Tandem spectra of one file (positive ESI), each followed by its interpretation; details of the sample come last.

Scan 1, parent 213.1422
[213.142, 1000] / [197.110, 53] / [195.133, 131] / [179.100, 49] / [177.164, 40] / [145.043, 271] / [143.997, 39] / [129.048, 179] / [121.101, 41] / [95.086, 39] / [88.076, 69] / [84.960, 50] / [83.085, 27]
Precursor loses HCl to 177.164. Low-mass fragments fit 121.101 C9H13+, 95.086 C7H11+, 83.085 C6H11+. RT 2.7 min.

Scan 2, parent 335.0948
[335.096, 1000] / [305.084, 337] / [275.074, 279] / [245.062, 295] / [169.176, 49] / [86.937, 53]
Likely formula C11H20O10 ([M+Na]+, ion C11H20NaO10+). RT 3.0 min.
Peaks:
335.096: precursor
305.084: C10H18NaO9+ (loss of CH2O)
275.074: C9H16NaO8+ (loss of C2H4O2)
245.062: C8H14NaO7+ (loss of C3H6O3)

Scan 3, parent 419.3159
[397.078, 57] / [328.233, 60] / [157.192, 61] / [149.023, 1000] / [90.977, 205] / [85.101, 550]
[M+H]+ of C26H42O4; probably Diisononyl phthalate, CC(C)CCCCCCOC(=O)c1ccccc1C(=O)OCCCCCCC(C)C or a near isomer. RT 3.3 min.
Peaks:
149.023: C8H5O3+
85.101: C6H13+
Candidates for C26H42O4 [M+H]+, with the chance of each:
Diisononyl phthalate, CC(C)CCCCCCOC(=O)c1ccccc1C(=O)OCCCCCCC(C)C: 0.46
Bis(3,5,5-trimethylhexyl) phthalate, CC(CCOC(=O)c1ccccc1C(=O)OCCC(C)CC(C)(C)C)CC(C)(C)C: 0.04
not listed: 0.50

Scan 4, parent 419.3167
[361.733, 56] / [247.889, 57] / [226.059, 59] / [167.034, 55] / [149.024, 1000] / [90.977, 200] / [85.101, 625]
[M+H]+ of C26H42O4; probably Diisononyl phthalate, CC(C)CCCCCCOC(=O)c1ccccc1C(=O)OCCCCCCC(C)C or a near isomer. RT 4.6 min.
Peaks:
167.034: C8H7O4+
149.024: C8H5O3+
85.101: C6H13+
Candidates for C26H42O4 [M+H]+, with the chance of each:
Diisononyl phthalate, CC(C)CCCCCCOC(=O)c1ccccc1C(=O)OCCCCCCC(C)C: 0.32
Bis(3,5,5-trimethylhexyl) phthalate, CC(CCOC(=O)c1ccccc1C(=O)OCCC(C)CC(C)(C)C)CC(C)(C)C: 0.04
not listed: 0.64

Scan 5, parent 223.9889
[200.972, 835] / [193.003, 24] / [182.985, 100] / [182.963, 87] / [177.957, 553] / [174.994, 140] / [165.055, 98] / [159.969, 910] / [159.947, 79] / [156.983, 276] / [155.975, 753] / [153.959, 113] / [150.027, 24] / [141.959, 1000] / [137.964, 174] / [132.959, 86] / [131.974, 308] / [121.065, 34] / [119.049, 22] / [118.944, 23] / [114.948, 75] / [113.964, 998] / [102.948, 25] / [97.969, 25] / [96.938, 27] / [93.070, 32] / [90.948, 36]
Reads as inorganic or metal-containing ion. RT 5.0 min.

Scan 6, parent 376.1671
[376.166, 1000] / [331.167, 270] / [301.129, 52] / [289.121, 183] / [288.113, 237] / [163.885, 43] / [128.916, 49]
Likely formula C22H21N3O3 ([M+H]+, ion C22H22N3O3+). A better scan would help confirm this. RT 5.0 min.
Peaks:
376.166: precursor
288.113: C18H14N3O+ (loss of C4H8O2)

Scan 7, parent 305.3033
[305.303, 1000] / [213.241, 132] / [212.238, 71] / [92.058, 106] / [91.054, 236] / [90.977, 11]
Composition C21H38N+; not identified further. Class: Benzene and substituted derivatives. What was isolated is the M+1 isotope of that ion. RT 5.2 min.

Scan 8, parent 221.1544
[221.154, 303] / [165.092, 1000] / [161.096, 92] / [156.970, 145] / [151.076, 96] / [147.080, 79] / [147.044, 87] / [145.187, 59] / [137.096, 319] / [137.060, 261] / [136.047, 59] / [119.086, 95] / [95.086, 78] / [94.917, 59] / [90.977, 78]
[M+H]+ of C14H20O2; best candidate, uncertain: 2,6-Di-tert-butyl-1,4-benzoquinone, CC(C)(C)C1=CC(=O)C=C(C(C)(C)C)C1=O. RT 5.2 min.
Peaks:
221.154: precursor
165.092: C10H13O2+ (loss of C4H8)
161.096: C11H13O+ (loss of C3H8O)
151.076: C9H11O2+ (loss of C5H10)
147.080: C10H11O+ (loss of C4H10O)
137.096: C9H13O+ (loss of C5H8O)
137.060: C8H9O2+ (loss of C6H12)
119.086: C9H11+ (loss of C5H10O2)
95.086: C7H11+ (loss of C7H10O2)
Candidates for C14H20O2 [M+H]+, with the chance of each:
2,6-Di-tert-butyl-1,4-benzoquinone, CC(C)(C)C1=CC(=O)C=C(C(C)(C)C)C1=O: 0.62
CC(C)(C)C1=CC(=O)C(C(C)(C)C)=CC1=O: 0.07
2,2,5,7,8-Pentamethyl-6-chromanol, Cc1c(C)c2c(c(C)c1O)CCC(C)(C)O2: 0.06
2,6-di(butan-2-yl)cyclohexa-2,5-diene-1,4-dione, CCC(C)C1=CC(=O)C=C(C(C)CC)C1=O: 0.04
not listed: 0.21

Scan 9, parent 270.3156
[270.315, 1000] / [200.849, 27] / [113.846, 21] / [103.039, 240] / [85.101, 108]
Composition C18H40N+; not identified further. RT 5.2 min.

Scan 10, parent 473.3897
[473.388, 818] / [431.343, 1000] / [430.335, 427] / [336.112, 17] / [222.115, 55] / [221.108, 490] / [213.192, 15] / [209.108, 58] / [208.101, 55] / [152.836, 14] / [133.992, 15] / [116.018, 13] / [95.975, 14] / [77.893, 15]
Formula candidates: C33H49N2+ (score 0.78, explains 78%). Under C33H49N2+: assigned ions: 431.343 C30H43N2+, 221.108 C15H13N2+, 209.108 C14H13N2+. Precursor loses C3H6 to 431.343. RT 5.2 min.

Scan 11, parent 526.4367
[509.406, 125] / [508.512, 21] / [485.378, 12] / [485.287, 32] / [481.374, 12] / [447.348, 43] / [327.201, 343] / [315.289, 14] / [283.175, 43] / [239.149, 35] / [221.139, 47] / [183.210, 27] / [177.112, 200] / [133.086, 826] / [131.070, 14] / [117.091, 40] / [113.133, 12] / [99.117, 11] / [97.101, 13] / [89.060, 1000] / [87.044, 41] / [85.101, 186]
Likely formula C27H56O8 ([M+NH4]+, ion C27H60NO8+). A better scan would help confirm this. RT 5.6 min.
Peaks:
509.406: C27H57O8+ (loss of NH3)
327.201: C14H31O8+ (loss of C13H29N)
283.175: C12H27O7+
117.091: C6H13O2+
87.044: C4H7O2+
85.101: C6H13+
Candidates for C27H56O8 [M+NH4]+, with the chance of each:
CCCCCCCCCCCCCOCCOCCOCCOCCOCCOCCOCCO: 0.14
CCCCCCCCCCCC(C)OCCOCCOCCOCCOCCOCCOCCO (in silico): 0.07
not listed: 0.79

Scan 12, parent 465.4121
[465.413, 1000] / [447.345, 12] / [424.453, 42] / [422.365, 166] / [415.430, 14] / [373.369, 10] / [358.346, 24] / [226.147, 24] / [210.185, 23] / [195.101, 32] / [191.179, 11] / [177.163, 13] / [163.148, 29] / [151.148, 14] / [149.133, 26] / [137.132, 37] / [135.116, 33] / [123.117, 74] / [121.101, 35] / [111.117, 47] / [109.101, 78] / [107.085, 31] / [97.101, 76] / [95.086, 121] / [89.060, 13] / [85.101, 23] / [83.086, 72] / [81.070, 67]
Low-mass fragments fit 151.148 C11H19+, 149.133 C11H17+, 137.132 C10H17+, 123.117 C9H15+, 121.101 C9H13+, 111.117 C8H15+, 109.101 C8H13+, 107.085 C8H11+, 97.101 C7H13+, 95.086 C7H11+, 89.060 C4H9O2+, 85.101 C6H13+, 83.086 C6H11+, 81.070 C6H9+. RT 5.6 min.

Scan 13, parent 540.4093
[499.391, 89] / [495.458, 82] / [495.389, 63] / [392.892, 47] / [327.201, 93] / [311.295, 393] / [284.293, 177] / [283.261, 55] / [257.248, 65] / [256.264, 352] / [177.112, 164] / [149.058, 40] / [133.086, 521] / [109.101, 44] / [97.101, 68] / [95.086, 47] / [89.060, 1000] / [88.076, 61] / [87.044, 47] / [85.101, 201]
Tentative composition C27H58NO9+. A better scan would help confirm this. RT 5.6 min.
Peaks:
495.389: C26H55O8+ (loss of CH3NO)
327.201: C14H31O8+
284.293: C18H38NO+
283.261: C18H35O2+
257.248: C16H33O2+
256.264: C16H34NO+
177.112: C8H17O4+
133.086: C6H13O3+
109.101: C8H13+
97.101: C7H13+
95.086: C7H11+
89.060: C4H9O2+
87.044: C4H7O2+
85.101: C6H13+

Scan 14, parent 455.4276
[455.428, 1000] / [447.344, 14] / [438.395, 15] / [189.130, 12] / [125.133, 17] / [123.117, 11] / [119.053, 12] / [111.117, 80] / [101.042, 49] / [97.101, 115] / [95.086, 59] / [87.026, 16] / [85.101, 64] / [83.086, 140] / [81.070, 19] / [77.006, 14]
Formula candidates: C32H55O+ (score 0.28, explains 67%). Low-mass fragments fit 125.133 C9H17+, 123.117 C9H15+, 111.117 C8H15+, 97.101 C7H13+, 95.086 C7H11+, 85.101 C6H13+, 83.086 C6H11+, 81.070 C6H9+. RT 5.7 min.

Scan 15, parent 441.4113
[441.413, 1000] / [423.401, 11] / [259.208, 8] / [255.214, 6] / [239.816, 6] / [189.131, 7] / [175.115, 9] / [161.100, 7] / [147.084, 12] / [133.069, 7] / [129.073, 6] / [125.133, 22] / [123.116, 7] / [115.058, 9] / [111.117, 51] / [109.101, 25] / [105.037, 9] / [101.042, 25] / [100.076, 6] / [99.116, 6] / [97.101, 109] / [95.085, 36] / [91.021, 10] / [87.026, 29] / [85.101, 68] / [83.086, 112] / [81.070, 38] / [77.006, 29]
Tentative composition C28H57OS+. RT 5.7 min.
Peaks:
441.413: precursor
423.401: C28H55S+ (loss of H2O)
259.208: C15H31OS+ (loss of C13H26)
255.214: C16H31S+ (loss of C12H26O)
189.131: C10H21OS+
175.115: C9H19OS+
161.100: C8H17OS+
147.084: C7H15OS+
133.069: C6H13OS+
129.073: C7H13S+
125.133: C9H17+
123.116: C9H15+
115.058: C6H11S+
111.117: C8H15+
109.101: C8H13+
105.037: C4H9OS+
101.042: C5H9S+
99.116: C7H15+
97.101: C7H13+
95.085: C7H11+
91.021: C3H7OS+
87.026: C4H7S+
85.101: C6H13+
83.086: C6H11+
81.070: C6H9+
77.006: C2H5OS+

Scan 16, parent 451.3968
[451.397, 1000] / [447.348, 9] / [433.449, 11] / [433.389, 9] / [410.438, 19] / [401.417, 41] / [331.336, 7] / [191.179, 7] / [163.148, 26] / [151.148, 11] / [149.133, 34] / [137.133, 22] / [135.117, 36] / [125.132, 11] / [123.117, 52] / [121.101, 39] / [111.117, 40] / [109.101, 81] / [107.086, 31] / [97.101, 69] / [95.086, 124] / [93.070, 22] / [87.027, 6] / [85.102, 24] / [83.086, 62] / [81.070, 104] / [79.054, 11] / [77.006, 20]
Formula candidates: C32H51O+ (score 0.58, explains 85%); C29H55OS+ (score 0.12, explains 94%). Under C32H51O+: assigned ions: 331.336 C24H43+, 191.179 C14H23+, 163.148 C12H19+, 151.148 C11H19+, 149.133 C11H17+, 137.133 C10H17+, 135.117 C10H15+, 125.132 C9H17+, 123.117 C9H15+, 121.101 C9H13+, 111.117 C8H15+, 109.101 C8H13+, 107.086 C8H11+, 97.101 C7H13+, 95.086 C7H11+, 93.070 C7H9+, 85.102 C6H13+, 83.086 C6H11+, 81.070 C6H9+, 79.054 C6H7+. RT 5.7 min.

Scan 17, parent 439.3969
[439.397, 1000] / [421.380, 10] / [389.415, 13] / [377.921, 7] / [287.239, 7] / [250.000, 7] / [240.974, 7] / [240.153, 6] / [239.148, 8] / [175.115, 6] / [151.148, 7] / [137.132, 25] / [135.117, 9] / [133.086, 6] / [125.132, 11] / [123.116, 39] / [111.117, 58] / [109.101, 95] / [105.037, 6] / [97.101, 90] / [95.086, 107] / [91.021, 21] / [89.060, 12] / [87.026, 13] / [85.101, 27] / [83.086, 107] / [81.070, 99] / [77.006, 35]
Formula candidates: C28H55OS+ (score 0.30, explains 92%); C31H51O+ (score 0.21, explains 76%). Low-mass fragments fit 151.148 C11H19+, 135.117 C10H15+, 125.132 C9H17+, 111.117 C8H15+, 109.101 C8H13+, 97.101 C7H13+, 95.086 C7H11+, 89.060 C4H9O2+, 85.101 C6H13+, 83.086 C6H11+, 81.070 C6H9+. RT 5.7 min.

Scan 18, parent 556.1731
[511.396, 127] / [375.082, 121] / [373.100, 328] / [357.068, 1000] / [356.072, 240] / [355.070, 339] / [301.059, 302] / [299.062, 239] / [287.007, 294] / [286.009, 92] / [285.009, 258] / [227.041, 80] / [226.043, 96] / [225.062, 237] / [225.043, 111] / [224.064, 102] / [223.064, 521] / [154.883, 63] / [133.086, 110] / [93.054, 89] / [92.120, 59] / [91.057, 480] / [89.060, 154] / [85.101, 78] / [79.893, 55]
Low-mass fragments fit 93.054 C3H9O3+, 89.060 C4H9O2+, 85.101 C6H13+. RT 5.7 min.

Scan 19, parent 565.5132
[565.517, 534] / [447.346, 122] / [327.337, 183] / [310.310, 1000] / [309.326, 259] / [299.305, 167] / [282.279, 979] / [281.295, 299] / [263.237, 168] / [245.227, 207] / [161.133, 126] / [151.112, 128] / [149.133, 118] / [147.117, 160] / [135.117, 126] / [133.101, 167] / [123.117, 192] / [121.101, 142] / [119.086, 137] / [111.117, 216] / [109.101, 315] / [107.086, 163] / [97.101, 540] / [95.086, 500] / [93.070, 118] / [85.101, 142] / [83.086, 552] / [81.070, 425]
Formula candidates: C38H65N2O+ (score 0.14, explains 100%). Low-mass fragments fit 161.133 C12H17+, 149.133 C11H17+, 147.117 C11H15+, 135.117 C10H15+, 133.101 C10H13+, 123.117 C9H15+, 121.101 C9H13+, 119.086 C9H11+, 111.117 C8H15+, 109.101 C8H13+, 107.086 C8H11+, 97.101 C7H13+, 95.086 C7H11+, 93.070 C7H9+, 85.101 C6H13+, 83.086 C6H11+, 81.070 C6H9+. RT 5.8 min.

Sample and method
Mass spectrometer: Q-Exactive
Study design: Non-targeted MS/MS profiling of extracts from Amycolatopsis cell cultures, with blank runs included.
Method: Q-Exactive LC-MS/MS
Run type: blank
Title: Amycolatopsis Extracts
Keywords: Amycolatopsis, LC-MS/MS, extracts
